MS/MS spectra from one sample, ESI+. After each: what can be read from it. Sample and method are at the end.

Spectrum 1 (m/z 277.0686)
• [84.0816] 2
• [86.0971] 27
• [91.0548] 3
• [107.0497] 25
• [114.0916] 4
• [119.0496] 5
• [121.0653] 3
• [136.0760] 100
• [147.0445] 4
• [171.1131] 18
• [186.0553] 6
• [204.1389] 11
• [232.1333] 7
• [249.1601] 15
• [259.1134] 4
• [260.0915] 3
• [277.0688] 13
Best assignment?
By mass alone: 107.0497 C7H7O+, 86.0971 C5H12N+. Commonly read as 86.0971 (leucine or isoleucine immonium), though other structures fit. No confident formula. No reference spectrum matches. RT = 3.3 min

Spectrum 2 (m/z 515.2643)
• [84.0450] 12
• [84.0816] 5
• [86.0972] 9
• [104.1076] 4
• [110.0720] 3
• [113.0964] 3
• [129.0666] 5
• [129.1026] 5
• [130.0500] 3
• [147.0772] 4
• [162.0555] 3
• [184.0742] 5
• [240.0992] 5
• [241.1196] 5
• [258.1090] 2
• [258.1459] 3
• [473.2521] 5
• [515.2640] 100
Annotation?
By mass alone: 130.0500 C5H8NO3+, 129.1026 C6H13N2O+, 113.0964 C7H13O+, 104.1076 C5H14NO+, 86.0972 C5H12N+, 84.0816 C5H10N+, 84.0450 C4H6NO+. Commonly read as 104.1076 (choline), 84.0816 (lysine or pipecolate immonium), 84.0450 (glutamate or glutamine fragment), though other structures fit. No confident formula. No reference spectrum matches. RT = 3.3 min

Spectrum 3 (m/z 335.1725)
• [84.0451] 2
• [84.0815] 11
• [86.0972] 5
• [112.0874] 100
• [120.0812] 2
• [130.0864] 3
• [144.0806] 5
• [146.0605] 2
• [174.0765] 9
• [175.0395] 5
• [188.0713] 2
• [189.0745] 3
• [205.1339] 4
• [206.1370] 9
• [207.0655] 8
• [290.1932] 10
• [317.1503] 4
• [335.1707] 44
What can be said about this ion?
By mass alone: 144.0806 C10H10N+, 84.0815 C5H10N+. No confident formula. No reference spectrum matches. RT = 3.4 min

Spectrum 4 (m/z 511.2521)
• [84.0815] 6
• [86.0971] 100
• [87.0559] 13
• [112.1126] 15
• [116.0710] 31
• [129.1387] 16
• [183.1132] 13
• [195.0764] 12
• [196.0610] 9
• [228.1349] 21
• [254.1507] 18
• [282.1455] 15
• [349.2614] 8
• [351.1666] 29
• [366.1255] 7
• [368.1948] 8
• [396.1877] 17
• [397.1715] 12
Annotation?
By mass alone: 129.1387 C7H17N2+, 116.0710 C5H10NO2+, 112.1126 C7H14N+, 87.0559 C3H7N2O+, 86.0971 C5H12N+, 84.0815 C5H10N+. Commonly read as 86.0971 (leucine or isoleucine immonium), though other structures fit. Tentative formulas, best first: C22H35N6O8+ (score 0.11, explains 94%). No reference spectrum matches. RT = 3.4 min

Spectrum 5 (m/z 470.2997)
• [84.0450] 52 <C4H6NO+>
• [84.0816] 8 <C5H10N+>
• [86.0971] 100 <C5H12N+>
• [101.0715] 91 <C4H9N2O+>
• [104.1075] 15 <C5H14NO+>
• [116.0710] 27 <C5H10NO2+>
• [121.0290] 15 <C7H5O2+>
• [130.0653] 29 <C9H8N+>
• [147.0767] 10 <C5H11N2O3+>
• [172.0761] 30 <C11H10NO+>
• [184.0731] 15
• [199.1807] 71 <C11H23N2O+>
• [226.1189] 70 <C10H16N3O3+>
• [227.1028] 82 <C10H15N2O4+>
• [227.1756] 33 <C12H23N2O2+>
• [242.1498] 8 <C11H20N3O3+>
• [244.1296] 10 <C10H18N3O4+>
• [355.2343] 27 <C17H31N4O4+>
What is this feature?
C22H40N5O6+; most likely C22H39N5O6 as [M+H]+. No structure assigned. RT = 3.4 min

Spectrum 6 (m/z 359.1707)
• [85.0291] 18 <C4H5O2+>
• [86.0971] 3
• [93.0705] 2
• [97.0290] 4
• [107.0860] 9 <C8H11+>
• [109.0289] 2
• [127.0393] 5 <C6H7O3+>
• [133.1014] 8 <C10H13+>
• [135.1171] 22 <C10H15+>
• [145.0496] 3
• [161.0963] 9 <C11H13O+>
• [179.1068] 40 <C11H15O2+>
• [197.1174] 100 <C11H17O3+>
What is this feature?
Tentatively CC1(C)CC(OC2OC(CO)C(O)C(O)C2O)CC2(C)OC(=O)C=C12 or a related isomer (C17H26O8, [M+H]+). Likely class: Organooxygen compounds. RT = 3.4 min.
Ranked candidates for C17H26O8 [M+H]+: CC1(C)CC(OC2OC(CO)C(O)C(O)C2O)CC2(C)OC(=O)C=C12 (62%); something else (38%)

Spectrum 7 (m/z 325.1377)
• [81.0342] 13 <C5H5O+>
• [85.0291] 5 <C4H5O2+>
• [99.0447] 6 <C5H7O2+>
• [117.0547] 2
• [127.0395] 3
• [145.0501] 2
• [173.0711] 2
• [175.0867] 5 <C10H11N2O+>
• [191.0818] 100 <C10H11N2O2+>
• [237.1103] 8
• [265.1409] 8
• [289.1183] 3
• [307.1288] 40 <C15H19N2O5+ (H2O lost)>
Best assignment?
Likely Quinoxalinedione + 2Methyl +, Cc1cc2[nH]c(=O)c(=O)n(CC(O)C(O)C(O)CO)c2cc1C (C15H20N2O6, [M+H]+). Likely class: Diazanaphthalenes. RT = 3.4 min.
Ranked candidates for C15H20N2O6 [M+H]+: Quinoxalinedione + 2Methyl +, Cc1cc2[nH]c(=O)c(=O)n(CC(O)C(O)C(O)CO)c2cc1C (82%); something else (18%)

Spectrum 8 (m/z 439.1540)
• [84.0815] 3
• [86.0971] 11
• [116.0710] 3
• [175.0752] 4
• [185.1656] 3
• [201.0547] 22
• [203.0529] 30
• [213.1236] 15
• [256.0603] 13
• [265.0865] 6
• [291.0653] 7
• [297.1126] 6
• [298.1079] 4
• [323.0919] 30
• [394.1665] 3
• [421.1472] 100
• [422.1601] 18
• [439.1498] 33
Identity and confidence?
By mass alone: 86.0971 C5H12N+. No confident formula. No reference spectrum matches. RT = 3.4 min

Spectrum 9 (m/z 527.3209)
• [86.0971] 38 <C5H12N+>
• [90.0557] 6 <C3H8NO2+>
• [115.0506] 5 <C4H7N2O2+>
• [143.1183] 2
• [147.0765] 14 <C5H11N2O3+>
• [171.1130] 13 <C8H15N2O2+>
• [183.1495] 100 <C10H19N2O+>
• [199.1808] 5 <C11H23N2O+>
• [204.0981] 11 <C7H14N3O4+>
• [211.1443] 64 <C11H19N2O2+>
• [228.1344] 4 <C10H18N3O3+>
• [317.1821] 19 <C13H25N4O5+>
• [324.2283] 12 <C17H30N3O3+>
• [325.1871] 2
• [365.1060] 8
• [381.2491] 5 <C19H33N4O4+>
• [527.3198] 39 <C24H43N6O7+ (precursor)>
Identity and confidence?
Tentatively CC(C)CC(NC(=O)CNC(=O)C(CC(C)C)NC(=O)C1CCCN1)C(=O)NCC(=O)NC(C)C(=O)O or a related isomer (C24H42N6O7, [M+H]+). RT = 3.5 min

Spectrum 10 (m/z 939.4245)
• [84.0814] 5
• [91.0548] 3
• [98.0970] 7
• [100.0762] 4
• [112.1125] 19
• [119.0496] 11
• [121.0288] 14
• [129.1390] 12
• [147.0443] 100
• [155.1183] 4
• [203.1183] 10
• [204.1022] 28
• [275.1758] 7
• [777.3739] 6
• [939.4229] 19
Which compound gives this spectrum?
By mass alone: 129.1390 C7H17N2+, 112.1125 C7H14N+, 98.0970 C6H12N+, 84.0814 C5H10N+. No confident formula. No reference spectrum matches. RT = 3.5 min

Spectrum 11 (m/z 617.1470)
• [86.0970] 4
• [90.0177] 3
• [110.0718] 3
• [127.0412] 3
• [147.0442] 3
• [255.0979] 4
• [377.0635] 3
• [407.0746] 4
• [449.0838] 4
• [479.0922] 7
• [497.1024] 7
• [509.1040] 13
• [521.1036] 6
• [527.1180] 5
• [563.1156] 8
• [581.1253] 20
• [599.1379] 100 <C27H28NaO14+ (H2O lost)>
• [617.1461] 29 <C27H30NaO15+ (precursor)>
Identity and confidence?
Likely Vicenin 2, O=c1cc(-c2ccc(O)cc2)oc2c(C3OC(CO)C(O)C(O)C3O)c(O)c(C3OC(CO)C(O)C(O)C3O)c(O)c12 (C27H30O15, [M+Na]+). Likely class: Flavonoids. RT = 3.6 min.
Ranked candidates for C27H30O15 [M+Na]+: Vicenin 2, O=c1cc(-c2ccc(O)cc2)oc2c(C3OC(CO)C(O)C(O)C3O)c(O)c(C3OC(CO)C(O)C(O)C3O)c(O)c12 (80%); O=c1c(-c2ccc(O)cc2)coc2c(C3OC(CO)C(O)C(O)C3O)c(O)c(C3OC(CO)C(O)C(O)C3O)c(O)c12 (4%); something else (16%)

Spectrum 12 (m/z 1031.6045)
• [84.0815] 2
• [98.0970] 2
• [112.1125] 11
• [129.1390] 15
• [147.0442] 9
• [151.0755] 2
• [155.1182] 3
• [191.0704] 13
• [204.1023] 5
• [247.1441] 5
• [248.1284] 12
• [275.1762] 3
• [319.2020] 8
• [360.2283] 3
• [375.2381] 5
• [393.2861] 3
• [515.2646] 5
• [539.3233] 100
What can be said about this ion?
By mass alone: 129.1390 C7H17N2+, 112.1125 C7H14N+. No confident formula. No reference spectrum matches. RT = 3.7 min

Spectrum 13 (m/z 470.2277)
• [86.0971] 3
• [112.1126] 2
• [129.1391] 2
• [135.0441] 2
• [145.0286] 4
• [155.1181] 2
• [163.0391] 57 <C9H7O3+>
• [219.1132] 4
• [220.0971] 100 <C12H14NO3+>
• [234.1127] 4
• [237.1236] 13 <C12H17N2O3+>
• [290.1864] 5 <C16H24N3O2+>
• [291.1704] 28 <C16H23N2O3+>
• [308.1971] 72 <C16H26N3O3+>
• [453.2015] 4
• [470.2289] 39 <C25H32N3O6+ (precursor)>
Identity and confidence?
Tentatively NCCCN(CCCCNC(=O)C=Cc1ccc(O)c(O)c1)C(=O)C=Cc1ccc(O)c(O)c1 or a related isomer (C25H31N3O6, [M+H]+). RT = 3.7 min.
Ranked candidates for C25H31N3O6 [M+H]+: Di-caffeoyl-spermidine, O=C(C=Cc1ccc(O)c(O)c1)NCCCCNCCCNC(=O)C=Cc1ccc(O)c(O)c1 (30%); NCCCCN(CCCNC(=O)C=Cc1ccc(O)c(O)c1)C(=O)C=Cc1ccc(O)c(O)c1 (11%); NCCCN(CCCCNC(=O)C=Cc1ccc(O)c(O)c1)C(=O)C=Cc1ccc(O)c(O)c1 (6%); something else (53%)

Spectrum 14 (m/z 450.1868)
• [86.0971] 12 <C5H12N+>
• [104.1075] 100 <C5H14NO+>
• [146.9819] 11 <C2H5NaO4P+>
• [211.0947] 3
• [245.1385] 3
• [267.1205] 11 <C12H20NaO5+>
• [347.0871] 2
• [391.1132] 61 <C14H25NaO9P+ (C3H9N lost)>
• [450.1865] 17 <C17H34NNaO9P+ (precursor)>
Identity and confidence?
A weak lead: LPC 9:1;O2, C17H34NO9P, [M+Na]+. RT = 3.7 min

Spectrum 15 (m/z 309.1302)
• [81.0343] 2 <C5H5O+>
• [84.0815] 8 <C5H10N+>
• [85.0291] 6 <C4H5O2+>
• [85.0848] 2
• [86.0972] 2 <C5H12N+>
• [97.0290] 3 <C5H5O2+>
• [130.0866] 4 <C6H12NO2+>
• [145.0285] 6 <C9H5O2+>
• [147.0443] 3 <C9H7O2+>
• [177.0548] 23 <C10H9O3+>
• [178.0581] 6
• [179.1548] 3
• [219.0640] 2
• [234.0865] 28
• [241.0432] 5
• [278.1137] 2
• [279.1208] 2 <C10H19N2O7+ (CH2O lost)>
• [309.1319] 100 <C11H21N2O8+ (precursor)>
Identity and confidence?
Ion formula probably C11H21N2O8+. This spectrum alone may not be enough to confirm it. RT = 3.8 min.
Ranked candidates for C11H20N2O8 [M+H]+: NC(=O)CCC(NCC(=O)C(O)C(O)C(O)CO)C(=O)O (26%); something else (74%)

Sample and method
Organism: Mus musculus
Acquired on: Q Exactive
Preparation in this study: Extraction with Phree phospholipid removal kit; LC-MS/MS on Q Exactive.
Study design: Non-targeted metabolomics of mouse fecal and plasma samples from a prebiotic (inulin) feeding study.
Sample metadata: treatment: inulin prebiotic; extract: Phree phospholipid removal kit
Dataset: Plasma and Fecal Samples
